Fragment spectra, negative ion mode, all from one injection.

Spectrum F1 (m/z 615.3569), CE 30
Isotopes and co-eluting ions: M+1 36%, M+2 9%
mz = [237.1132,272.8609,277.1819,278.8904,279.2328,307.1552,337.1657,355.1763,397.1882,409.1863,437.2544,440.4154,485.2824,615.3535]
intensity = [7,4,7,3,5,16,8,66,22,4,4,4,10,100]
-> Tentative formulas, best first: C32H55O9S- (86% of fragment height). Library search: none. It comes off at 158 s.

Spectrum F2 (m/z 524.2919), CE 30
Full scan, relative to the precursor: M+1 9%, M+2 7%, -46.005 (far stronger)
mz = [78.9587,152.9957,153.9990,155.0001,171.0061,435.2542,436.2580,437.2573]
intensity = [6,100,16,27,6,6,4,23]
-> Composition C24H45NO9P-; not identified further. What was isolated is the M+2 isotope of that ion. It comes off at 158 s.

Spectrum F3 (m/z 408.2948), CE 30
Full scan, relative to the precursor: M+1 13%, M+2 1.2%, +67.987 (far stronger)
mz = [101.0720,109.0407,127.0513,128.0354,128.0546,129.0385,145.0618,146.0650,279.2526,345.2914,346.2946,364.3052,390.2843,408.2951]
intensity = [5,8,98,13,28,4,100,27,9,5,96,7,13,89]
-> Likely the lipid FA 18:2 amide of glutamine (C23H40N2O4, [M-H]-). What was isolated is the M+1 isotope of that ion. It comes off at 159 s.

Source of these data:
Source: Helicoverpa armigera
Mass spectrometer: Thermo Fusion Tribrid Orbitrap
Time: late response (48 h)
Medium: artificial diet
Treatment: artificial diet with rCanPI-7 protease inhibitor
Material: whole larvae
Method: negative mode
Run details: sample source: Late
Title: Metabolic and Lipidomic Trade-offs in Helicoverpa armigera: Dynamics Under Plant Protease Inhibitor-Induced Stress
